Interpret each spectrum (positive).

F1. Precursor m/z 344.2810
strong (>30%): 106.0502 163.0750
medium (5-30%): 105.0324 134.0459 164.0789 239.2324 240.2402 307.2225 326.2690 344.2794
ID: Best ion formula, uncertain: C19H38NO4+. Confidence 0.90. Retention 349 s.

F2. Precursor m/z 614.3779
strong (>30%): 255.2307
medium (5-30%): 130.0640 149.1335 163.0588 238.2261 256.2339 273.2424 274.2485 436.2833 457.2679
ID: Best ion formula, uncertain: C28H56NO13+. Confidence 0.57. Retention 265 s.
Chance of each structure for C28H52O13 [M+NH4]+: COC(=O)CCCCCCCCCCCCCCOC1OC(COC2OC(CO)C(O)C(O)C2O)C(O)C(O)C1O 35%; O=C(O)CCCCCCCCCCCCCCCOC1OC(CO)C(O)C(O)C1OC1OC(CO)C(O)C(O)C1O 9%; COC(=O)CCCCCCCCCCCCCCOC1OC(CO)C(OC2OC(CO)C(O)C(O)C2O)C(O)C1O 7%; not listed 49%

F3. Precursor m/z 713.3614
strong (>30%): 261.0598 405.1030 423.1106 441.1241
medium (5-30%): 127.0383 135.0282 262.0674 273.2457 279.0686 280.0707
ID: Best ion formula, uncertain: C32H57O17+. Confidence 0.53. Retention 266 s.

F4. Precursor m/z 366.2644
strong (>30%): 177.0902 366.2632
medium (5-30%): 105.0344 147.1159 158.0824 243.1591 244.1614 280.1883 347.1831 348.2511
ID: Mass differences fit H2O to 348.2511. Best ion formula, uncertain: C21H36NO4+. Retention 331 s.

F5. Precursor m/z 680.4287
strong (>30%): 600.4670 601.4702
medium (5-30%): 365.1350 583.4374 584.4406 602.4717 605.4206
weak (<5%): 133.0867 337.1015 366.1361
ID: Best ion formula, uncertain: C30H66NO13S+. This ion alone may not settle the call. Retention 396 s.

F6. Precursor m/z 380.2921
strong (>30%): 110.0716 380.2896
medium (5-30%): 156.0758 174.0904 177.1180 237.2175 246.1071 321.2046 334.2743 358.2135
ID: Best ion formula, uncertain: C21H38N3O3+. This scan alone may not settle the call. Retention 306 s.

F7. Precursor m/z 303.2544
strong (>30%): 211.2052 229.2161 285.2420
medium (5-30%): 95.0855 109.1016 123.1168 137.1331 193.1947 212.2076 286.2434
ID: Mass differences fit H2O to 285.2420. Tentatively the lipid MG 14:0 (C17H34O4, [M+H]+). Confidence 0.53. Retention 391 s.

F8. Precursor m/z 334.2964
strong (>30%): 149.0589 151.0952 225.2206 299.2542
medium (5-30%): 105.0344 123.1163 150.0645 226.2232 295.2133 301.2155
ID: Tentatively the lipid MG 15:0 (C18H36O4, [M+NH4]+). This scan alone may not settle the call. Confidence 0.68. Retention 413 s.

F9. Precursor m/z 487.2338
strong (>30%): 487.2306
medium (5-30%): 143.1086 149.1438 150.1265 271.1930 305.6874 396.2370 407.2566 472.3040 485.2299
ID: Best ion formula, uncertain: C25H36NaO8+. This ion alone may not settle the call. Retention 376 s.

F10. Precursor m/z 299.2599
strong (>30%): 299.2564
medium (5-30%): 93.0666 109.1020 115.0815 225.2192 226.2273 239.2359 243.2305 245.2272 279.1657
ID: Mass differences fit 3 H2O to 245.2272, C2H4O2 to 239.2359. Best ion formula, uncertain: C18H35O3+. Retention 412 s.

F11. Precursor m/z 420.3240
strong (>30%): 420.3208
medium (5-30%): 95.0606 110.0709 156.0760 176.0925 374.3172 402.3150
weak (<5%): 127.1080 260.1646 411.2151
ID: Mass differences fit H2O to 402.3150, CH2O2 to 374.3172. Ion C24H42N3O3+, likely [M+H]+ of C24H41N3O3; structure open. Likely class: Carboxylic acids and derivatives. Confidence 0.81. Retention 337 s.

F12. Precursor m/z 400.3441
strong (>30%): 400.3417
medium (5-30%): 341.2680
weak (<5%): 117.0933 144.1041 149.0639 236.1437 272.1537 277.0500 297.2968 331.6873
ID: Mass differences fit C3H9N to 341.2680. Best ion formula, uncertain: C23H46NO4+. Retention 360 s.

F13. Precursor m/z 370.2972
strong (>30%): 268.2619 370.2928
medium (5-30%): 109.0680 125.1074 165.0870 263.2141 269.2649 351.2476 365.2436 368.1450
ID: Best ion formula, uncertain: C21H40NO4+. This scan alone may not settle the call. Confidence 0.62. Retention 314 s.

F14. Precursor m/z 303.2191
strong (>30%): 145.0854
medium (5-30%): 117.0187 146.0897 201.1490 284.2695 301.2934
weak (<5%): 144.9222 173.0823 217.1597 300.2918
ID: [M+H]+ of C16H30O5; best candidate, uncertain: dibutyl 2-butoxybutanedioate, CCCCOC(=O)CC(OCCCC)C(=O)OCCCC. This scan alone may not settle the call. Confidence 0.57. Retention 404 s.
Chance of each structure for C16H30O5 [M+H]+: dibutyl 2-butoxybutanedioate, CCCCOC(=O)CC(OCCCC)C(=O)OCCCC 57%; not listed 43%

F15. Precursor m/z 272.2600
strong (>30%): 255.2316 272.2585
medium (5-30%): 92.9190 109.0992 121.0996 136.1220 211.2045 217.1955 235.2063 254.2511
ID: Mass differences fit NH3 to 255.2316. Best ion formula, uncertain: C16H34NO2+. Retention 361 s.

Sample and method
Organism or sample type: Homo sapiens
Acquired on: maXis
Material: skin swab
Project: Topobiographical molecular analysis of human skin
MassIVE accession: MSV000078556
